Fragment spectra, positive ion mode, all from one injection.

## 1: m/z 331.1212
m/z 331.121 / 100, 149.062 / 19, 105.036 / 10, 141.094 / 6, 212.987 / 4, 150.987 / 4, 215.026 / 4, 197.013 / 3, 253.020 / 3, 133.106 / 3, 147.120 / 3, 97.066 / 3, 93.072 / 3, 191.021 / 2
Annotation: Best ion formula, uncertain: C18H19O6+. A better scan would help confirm this. It comes off at 4.8 min.

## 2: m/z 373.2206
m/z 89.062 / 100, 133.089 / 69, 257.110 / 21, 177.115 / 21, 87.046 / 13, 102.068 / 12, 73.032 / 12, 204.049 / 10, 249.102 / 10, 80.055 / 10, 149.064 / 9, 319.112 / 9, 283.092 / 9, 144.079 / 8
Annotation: Best ion formula, uncertain: C19H33O7+. A better scan would help confirm this. Some main peaks are unassigned, so the spectrum may be mixed. It comes off at 3.6 min.

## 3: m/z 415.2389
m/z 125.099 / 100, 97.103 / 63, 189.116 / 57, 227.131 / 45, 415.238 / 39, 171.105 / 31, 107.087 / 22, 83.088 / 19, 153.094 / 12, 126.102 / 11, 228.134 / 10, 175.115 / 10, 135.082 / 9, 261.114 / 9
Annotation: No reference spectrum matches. No formula scored well. Low-mass fragments fit 107.087 C8H11+, 97.103 C7H13+. It comes off at 4.9 min.

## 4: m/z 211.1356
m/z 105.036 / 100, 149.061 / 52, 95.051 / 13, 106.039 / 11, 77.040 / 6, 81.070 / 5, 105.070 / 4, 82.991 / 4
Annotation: Composition C12H19O3+; not identified further. A better scan would help confirm this. Some main peaks are unassigned, so the spectrum may be mixed. It comes off at 5.0 min.

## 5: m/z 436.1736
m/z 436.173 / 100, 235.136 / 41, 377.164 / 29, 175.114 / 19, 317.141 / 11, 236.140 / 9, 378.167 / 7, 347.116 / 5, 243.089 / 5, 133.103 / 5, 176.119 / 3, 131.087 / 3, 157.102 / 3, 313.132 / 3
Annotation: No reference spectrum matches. Candidate ion formulas, none certain: C18H31NO9P+ 0.09. It comes off at 4.8 min.

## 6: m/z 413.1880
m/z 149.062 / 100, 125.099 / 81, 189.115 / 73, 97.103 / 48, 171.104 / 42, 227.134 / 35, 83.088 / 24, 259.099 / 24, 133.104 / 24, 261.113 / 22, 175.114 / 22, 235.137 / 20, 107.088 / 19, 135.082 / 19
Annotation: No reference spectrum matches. No formula scored well. Low-mass fragments fit 107.088 C8H11+, 97.103 C7H13+. It comes off at 4.8 min.

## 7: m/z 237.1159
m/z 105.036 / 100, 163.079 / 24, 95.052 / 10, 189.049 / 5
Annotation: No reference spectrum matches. Candidate ion formulas, none certain: C10H21O4S+ 0.22. It comes off at 4.8 min.

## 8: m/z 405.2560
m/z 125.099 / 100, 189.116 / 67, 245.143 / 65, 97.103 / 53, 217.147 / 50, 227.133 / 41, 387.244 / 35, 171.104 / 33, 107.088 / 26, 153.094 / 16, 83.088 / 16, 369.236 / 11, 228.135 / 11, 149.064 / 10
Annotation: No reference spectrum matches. No formula scored well. Mass differences fit H2O to 387.244, 2 H2O to 369.236. Low-mass fragments fit 97.103 C7H13+. It comes off at 4.7 min.

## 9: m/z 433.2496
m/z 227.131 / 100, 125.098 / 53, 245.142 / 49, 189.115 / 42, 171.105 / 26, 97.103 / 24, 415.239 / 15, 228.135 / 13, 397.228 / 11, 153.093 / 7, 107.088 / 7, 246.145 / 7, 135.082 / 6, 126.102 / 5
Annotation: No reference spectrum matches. No formula scored well. Mass differences fit H2O to 415.239, 2 H2O to 397.228. Low-mass fragments fit 125.098 C8H13O+, 97.103 C7H13+. It comes off at 4.9 min.

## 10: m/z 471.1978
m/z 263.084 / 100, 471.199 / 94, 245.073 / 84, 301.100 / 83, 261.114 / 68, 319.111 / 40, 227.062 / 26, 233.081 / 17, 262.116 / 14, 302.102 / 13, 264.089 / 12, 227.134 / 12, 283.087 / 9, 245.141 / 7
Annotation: Best ion formula, uncertain: C24H32NaO8+. A better scan would help confirm this. Some main peaks are unassigned, so the spectrum may be mixed. It comes off at 4.9 min.

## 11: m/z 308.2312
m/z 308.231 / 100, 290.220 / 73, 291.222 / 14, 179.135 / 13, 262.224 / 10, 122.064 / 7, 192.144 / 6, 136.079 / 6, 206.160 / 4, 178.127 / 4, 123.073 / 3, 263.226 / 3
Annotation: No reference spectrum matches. No formula scored well. Mass differences fit H2O to 290.220, CH2O2 to 262.224. It comes off at 4.2 min.

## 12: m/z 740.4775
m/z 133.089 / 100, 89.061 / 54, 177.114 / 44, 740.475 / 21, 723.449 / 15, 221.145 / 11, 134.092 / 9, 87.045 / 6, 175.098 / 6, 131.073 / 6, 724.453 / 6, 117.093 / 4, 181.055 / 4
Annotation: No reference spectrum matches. Candidate ion formulas, none certain: C40H70NO9S+ 0.35. Mass differences fit NH3 to 723.449. Low-mass fragments fit 89.061 C4H9O2+, 87.045 C4H7O2+. Possible markers: 89.061 (polyethylene glycol unit). It comes off at 3.6 min.

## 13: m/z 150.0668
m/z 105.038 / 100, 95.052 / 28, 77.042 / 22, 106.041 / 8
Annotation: Ion C7H8N3O+, likely [M+H]+ of C7H7N3O; structure open. Some main peaks are unassigned, so the spectrum may be mixed. It comes off at 3.7 min.

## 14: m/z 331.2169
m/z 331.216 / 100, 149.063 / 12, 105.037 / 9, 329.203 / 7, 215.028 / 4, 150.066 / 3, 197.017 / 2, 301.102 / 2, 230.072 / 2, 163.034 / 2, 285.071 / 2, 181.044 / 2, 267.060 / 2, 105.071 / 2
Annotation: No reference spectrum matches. Candidate ion formulas, none certain: C15H31N4O2S+ 0.09. It comes off at 3.8 min.

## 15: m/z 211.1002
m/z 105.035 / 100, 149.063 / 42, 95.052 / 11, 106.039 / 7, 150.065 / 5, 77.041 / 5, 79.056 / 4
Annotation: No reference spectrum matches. Candidate ion formulas, none certain: C8H19O4S+ 0.31. It comes off at 4.9 min.

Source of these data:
Sample origin: Homo sapiens
Mass spectrometer: maXis
Preparation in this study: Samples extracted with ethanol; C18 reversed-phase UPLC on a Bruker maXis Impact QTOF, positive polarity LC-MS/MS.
Run details: material: oral cavity swab; method: C18 RP-UPLC maXis Impact positive mode; clinical group: healthy late preterm infant
Repository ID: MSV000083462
